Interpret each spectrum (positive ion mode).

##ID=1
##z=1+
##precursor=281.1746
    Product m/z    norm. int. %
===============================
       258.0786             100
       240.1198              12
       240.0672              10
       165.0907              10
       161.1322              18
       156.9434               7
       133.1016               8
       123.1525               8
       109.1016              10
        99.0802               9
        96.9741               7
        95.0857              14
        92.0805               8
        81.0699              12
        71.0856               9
Ion formula probably C16H25O4+. Some main peaks are unassigned, so the spectrum may be mixed. Eluted at 836 s.

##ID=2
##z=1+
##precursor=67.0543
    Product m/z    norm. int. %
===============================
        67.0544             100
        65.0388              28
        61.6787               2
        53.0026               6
Ion formula C5H7+; adduct and structure open. May be an in-source fragment. Eluted at 814 s.

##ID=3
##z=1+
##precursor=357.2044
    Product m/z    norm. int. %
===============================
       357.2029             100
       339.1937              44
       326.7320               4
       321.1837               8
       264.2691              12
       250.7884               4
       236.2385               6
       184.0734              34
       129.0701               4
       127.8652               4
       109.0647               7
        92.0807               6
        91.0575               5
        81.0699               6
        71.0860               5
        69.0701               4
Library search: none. Formula candidates: C15H34O7P+, score 0.22. Losses from the precursor: H2O to 339.1937, 2 H2O to 321.1837. Low-mass fragments fit 129.0701 C10H9+, 109.0647 C7H9O+, 81.0699 C6H9+, 71.0860 C5H11+, 69.0701 C5H9+. Eluted at 823 s.

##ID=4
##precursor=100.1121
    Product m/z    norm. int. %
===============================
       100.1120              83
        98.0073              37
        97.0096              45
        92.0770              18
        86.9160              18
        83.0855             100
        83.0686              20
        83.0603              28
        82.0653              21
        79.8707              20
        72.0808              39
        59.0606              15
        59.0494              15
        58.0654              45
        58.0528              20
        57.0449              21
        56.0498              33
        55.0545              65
Ion formula probably C6H14N+. This spectrum alone may not be enough to confirm it. Confidence 0.80. Eluted at 931 s.
Fragment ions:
  55.0545: C4H7+
  56.0498: C3H6N+
  58.0654: C3H8N+
  72.0808: C4H10N+
  83.0855: C6H11+
  100.1120: C6H14N+ (precursor)
Ranked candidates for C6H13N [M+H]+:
  0.28 Cyclohexylamine, NC1CCCCC1
  0.72 other

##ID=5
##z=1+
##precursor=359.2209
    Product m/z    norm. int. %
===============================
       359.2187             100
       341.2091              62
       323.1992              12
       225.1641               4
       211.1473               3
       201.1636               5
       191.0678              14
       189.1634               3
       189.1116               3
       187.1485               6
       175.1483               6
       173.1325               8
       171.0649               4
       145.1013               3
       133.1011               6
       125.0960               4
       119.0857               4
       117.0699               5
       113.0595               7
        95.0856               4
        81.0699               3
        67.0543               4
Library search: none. Formula: undetermined. Losses from the precursor: 2 H2O to 323.1992. Low-mass fragments fit 173.1325 C13H17+, 133.1011 C10H13+, 125.0960 C8H13O+, 119.0857 C9H11+, 117.0699 C9H9+, 113.0595 C6H9O2+, 95.0856 C7H11+, 81.0699 C6H9+, 67.0543 C5H7+. Eluted at 833 s.

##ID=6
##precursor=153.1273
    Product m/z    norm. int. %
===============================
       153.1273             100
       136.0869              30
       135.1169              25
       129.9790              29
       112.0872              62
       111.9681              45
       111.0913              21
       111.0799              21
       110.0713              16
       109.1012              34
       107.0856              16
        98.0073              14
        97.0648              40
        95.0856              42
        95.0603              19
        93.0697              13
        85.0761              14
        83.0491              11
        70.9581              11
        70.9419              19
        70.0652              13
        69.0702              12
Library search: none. Formula: undetermined. Losses from the precursor: H2O to 135.1169, C3H6 to 111.0799, C2H6O to 107.0856, C4H8 to 97.0648. Low-mass fragments fit 135.1169 C10H15+, 112.0872 C5H10N3+, 111.0913 C6H11N2+, 110.0713 C5H8N3+, 109.1012 C8H13+, 107.0856 C8H11+, 97.0648 C6H9O+, 95.0856 C7H11+, 95.0603 C5H7N2+, 93.0697 C7H9+, 85.0761 C4H9N2+, 83.0491 C5H7O+, 69.0702 C5H9+. Eluted at 851 s.

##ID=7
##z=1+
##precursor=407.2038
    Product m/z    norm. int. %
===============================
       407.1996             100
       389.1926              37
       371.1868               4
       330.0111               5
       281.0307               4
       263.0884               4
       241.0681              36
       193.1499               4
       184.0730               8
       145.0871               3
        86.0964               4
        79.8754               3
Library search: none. Formula candidates: C20H32NaO7+, score 0.64. If right, neutral C20H32O7, [M+Na]+. Under C20H32NaO7+: main product ions: 389.1926 C20H30NaO6+, 263.0884 C12H16NaO5+, 241.0681 C9H14NaO6+. Losses from the precursor: H2O to 389.1926. Eluted at 807 s.

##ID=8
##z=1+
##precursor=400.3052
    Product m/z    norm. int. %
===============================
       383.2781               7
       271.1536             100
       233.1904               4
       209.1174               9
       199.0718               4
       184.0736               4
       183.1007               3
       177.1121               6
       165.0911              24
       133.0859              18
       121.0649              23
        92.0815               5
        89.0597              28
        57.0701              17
[M+NH4]+ of C22H38O5, probably Triton X-45(n=4), CC(C)(C)CC(C)(C)c1ccc(OCCOCCOCCOCCO)cc1. Likely class: Benzene and substituted derivatives. Confidence 0.79. Eluted at 885 s.
Fragment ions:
  57.0701: C4H9+
  121.0649: C8H9O+
  165.0911: C10H13O2+
  209.1174: C12H17O3+
  271.1536: C14H23O5+
  383.2781: C22H39O5+
Ranked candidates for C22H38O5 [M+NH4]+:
  0.79 Triton X-45(n=4), CC(C)(C)CC(C)(C)c1ccc(OCCOCCOCCOCCO)cc1
  0.21 other

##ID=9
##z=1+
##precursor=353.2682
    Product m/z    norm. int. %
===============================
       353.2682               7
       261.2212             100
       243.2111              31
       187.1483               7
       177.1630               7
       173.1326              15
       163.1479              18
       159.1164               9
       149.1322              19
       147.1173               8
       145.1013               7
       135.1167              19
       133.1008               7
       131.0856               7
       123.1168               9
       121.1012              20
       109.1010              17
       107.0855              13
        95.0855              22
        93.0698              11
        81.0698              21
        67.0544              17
A weak lead: MG 18:3, C21H36O4, [M+H]+. Confidence 0.57. Eluted at 857 s.
Fragment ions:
  67.0544: C5H7+
  81.0698: C6H9+
  93.0698: C7H9+
  95.0855: C7H11+
  107.0855: C8H11+
  109.1010: C8H13+
  121.1012: C9H13+
  123.1168: C9H15+
  131.0856: C10H11+
  133.1008: C10H13+
  135.1167: C10H15+
  145.1013: C11H13+
  147.1173: C11H15+
  149.1322: C11H17+
  159.1164: C12H15+
  163.1479: C12H19+
  173.1326: C13H17+
  177.1630: C13H21+
  187.1483: C14H19+
  243.2111: C18H27+
  261.2212: C18H29O+
  353.2682: C21H37O4+ (precursor)

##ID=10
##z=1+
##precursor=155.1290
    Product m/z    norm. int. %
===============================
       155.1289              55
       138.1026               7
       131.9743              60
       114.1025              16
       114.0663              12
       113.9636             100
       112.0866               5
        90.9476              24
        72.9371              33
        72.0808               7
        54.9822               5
Ion formula C7H15N4+; adduct and structure open. This ion alone may not settle the call. Some main peaks are unassigned, so the spectrum may be mixed. Eluted at 880 s.

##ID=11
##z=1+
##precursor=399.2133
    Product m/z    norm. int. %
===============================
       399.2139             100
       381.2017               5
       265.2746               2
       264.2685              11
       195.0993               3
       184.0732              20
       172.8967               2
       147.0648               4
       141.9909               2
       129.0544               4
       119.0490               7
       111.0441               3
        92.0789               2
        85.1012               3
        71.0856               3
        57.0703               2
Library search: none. Formula: undetermined. Low-mass fragments fit 129.0544 C6H9O3+, 111.0441 C6H7O2+, 85.1012 C6H13+, 71.0856 C5H11+, 57.0703 C4H9+. Eluted at 811 s.

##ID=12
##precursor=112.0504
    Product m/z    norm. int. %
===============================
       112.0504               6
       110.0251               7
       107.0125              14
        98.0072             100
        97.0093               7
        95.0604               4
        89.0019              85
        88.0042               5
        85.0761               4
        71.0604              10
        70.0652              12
Ion formula probably C4H6N3O+. This spectrum alone may not be enough to confirm it. Some main peaks are unassigned, so the spectrum may be mixed. Eluted at 923 s.

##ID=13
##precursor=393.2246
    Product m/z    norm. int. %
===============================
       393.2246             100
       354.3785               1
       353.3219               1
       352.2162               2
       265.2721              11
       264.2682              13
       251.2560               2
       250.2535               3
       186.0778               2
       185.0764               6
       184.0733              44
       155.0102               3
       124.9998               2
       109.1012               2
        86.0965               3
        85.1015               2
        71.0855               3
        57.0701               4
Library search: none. Formula: undetermined. Low-mass fragments fit 86.0965 C5H12N+, 71.0855 C5H11+, 57.0701 C4H9+. Eluted at 809 s.

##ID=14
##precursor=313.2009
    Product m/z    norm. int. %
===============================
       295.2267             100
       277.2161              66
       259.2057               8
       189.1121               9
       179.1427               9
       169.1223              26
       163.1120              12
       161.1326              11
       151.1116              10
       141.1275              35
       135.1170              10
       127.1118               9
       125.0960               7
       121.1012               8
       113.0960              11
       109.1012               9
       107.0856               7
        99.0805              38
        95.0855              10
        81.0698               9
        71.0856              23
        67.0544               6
Likely formula C17H28O5 ([M+H]+, ion C17H29O5+). Some main peaks are unassigned, so the spectrum may be mixed. Eluted at 819 s.

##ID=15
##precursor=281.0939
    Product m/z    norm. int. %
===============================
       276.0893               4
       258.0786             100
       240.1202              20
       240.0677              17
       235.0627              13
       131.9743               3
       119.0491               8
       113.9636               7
Reads as iron adduct ion (FeC12H21N2O2+). Confidence 0.77. Eluted at 833 s.

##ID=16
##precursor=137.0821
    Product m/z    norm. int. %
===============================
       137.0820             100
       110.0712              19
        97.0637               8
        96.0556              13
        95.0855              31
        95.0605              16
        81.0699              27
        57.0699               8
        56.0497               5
Ion formula C6H9N4+; adduct and structure open. Eluted at 883 s.

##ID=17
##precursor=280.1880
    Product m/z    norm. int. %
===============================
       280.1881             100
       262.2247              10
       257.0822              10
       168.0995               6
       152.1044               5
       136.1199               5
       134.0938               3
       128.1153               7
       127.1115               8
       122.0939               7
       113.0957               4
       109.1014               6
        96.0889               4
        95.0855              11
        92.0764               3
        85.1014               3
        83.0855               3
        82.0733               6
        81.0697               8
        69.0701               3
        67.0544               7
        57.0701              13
Likely formula C14H27NO3 ([M+Na]+, ion C14H27NNaO3+). This ion alone may not settle the call. Confidence 0.87. Eluted at 833 s.
Fragment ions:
  57.0701: C4H9+
  67.0544: C5H7+
  69.0701: C5H9+
  81.0697: C6H9+
  83.0855: C6H11+
  85.1014: C6H13+
  95.0855: C7H11+
  109.1014: C8H13+
  113.0957: C7H13O+
  122.0939: C6H13NNa+
  127.1115: C8H15O+
  134.0938: C7H13NNa+
  152.1044: C7H15NNaO+
  168.0995: C7H15NNaO2+
  280.1881: C14H27NNaO3+ (precursor)

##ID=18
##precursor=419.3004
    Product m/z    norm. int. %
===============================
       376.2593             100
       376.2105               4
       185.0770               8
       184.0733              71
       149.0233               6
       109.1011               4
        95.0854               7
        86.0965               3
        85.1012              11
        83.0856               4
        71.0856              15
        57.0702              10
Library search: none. Formula: undetermined. Low-mass fragments fit 95.0854 C7H11+, 85.1012 C6H13+, 71.0856 C5H11+, 57.0702 C4H9+. Eluted at 844 s.

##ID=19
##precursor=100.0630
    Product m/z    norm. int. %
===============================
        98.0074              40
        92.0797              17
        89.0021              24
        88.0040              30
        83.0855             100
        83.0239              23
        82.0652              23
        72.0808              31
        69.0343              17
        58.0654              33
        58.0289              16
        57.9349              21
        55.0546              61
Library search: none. Formula: undetermined. Low-mass fragments fit 58.0654 C3H8N+, 58.0289 C2H4NO+, 55.0546 C4H7+. Eluted at 957 s.

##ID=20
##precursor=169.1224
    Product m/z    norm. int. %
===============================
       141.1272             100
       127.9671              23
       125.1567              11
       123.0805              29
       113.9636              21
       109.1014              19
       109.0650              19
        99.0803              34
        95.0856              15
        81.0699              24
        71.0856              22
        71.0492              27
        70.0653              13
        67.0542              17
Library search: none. Formula: undetermined. Losses from the precursor: CO to 141.1272, C2H6O to 123.0805, C2H4O2 to 109.1014. Low-mass fragments fit 141.1272 C9H17O+, 123.0805 C8H11O+, 109.1014 C8H13+, 109.0650 C7H9O+, 99.0803 C6H11O+, 95.0856 C7H11+, 81.0699 C6H9+, 71.0856 C5H11+, 71.0492 C4H7O+, 67.0542 C5H7+. Eluted at 806 s.

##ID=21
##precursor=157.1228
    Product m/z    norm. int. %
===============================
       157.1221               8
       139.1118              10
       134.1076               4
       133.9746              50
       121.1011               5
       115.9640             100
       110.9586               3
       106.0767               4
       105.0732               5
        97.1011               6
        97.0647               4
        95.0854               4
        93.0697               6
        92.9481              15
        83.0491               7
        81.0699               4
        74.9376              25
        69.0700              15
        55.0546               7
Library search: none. Formula: undetermined. Low-mass fragments fit 139.1118 C9H15O+, 97.1011 C7H13+, 83.0491 C5H7O+, 69.0700 C5H9+, 55.0546 C4H7+. Eluted at 810 s.

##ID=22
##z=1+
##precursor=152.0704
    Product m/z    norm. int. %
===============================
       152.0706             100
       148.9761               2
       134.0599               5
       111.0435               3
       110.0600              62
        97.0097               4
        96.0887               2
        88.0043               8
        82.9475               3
[M+H]+ of C8H9NO2, probably Acetaminophen, CC(=O)Nc1ccc(O)cc1. Confidence 0.75. Eluted at 826 s.
Fragment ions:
  110.0600: C6H8NO+
  111.0435: C6H7O2+
  134.0599: C8H8NO+
  152.0706: C8H10NO2+ (precursor)
Ranked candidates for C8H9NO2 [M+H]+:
  0.75 Acetaminophen, CC(=O)Nc1ccc(O)cc1
  0.25 other

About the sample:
Source: Homo sapiens
Method: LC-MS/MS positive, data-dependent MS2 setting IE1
Material: breast milk
Project: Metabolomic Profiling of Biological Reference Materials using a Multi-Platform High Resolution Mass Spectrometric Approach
Keywords: Metabolomics, Biofluid
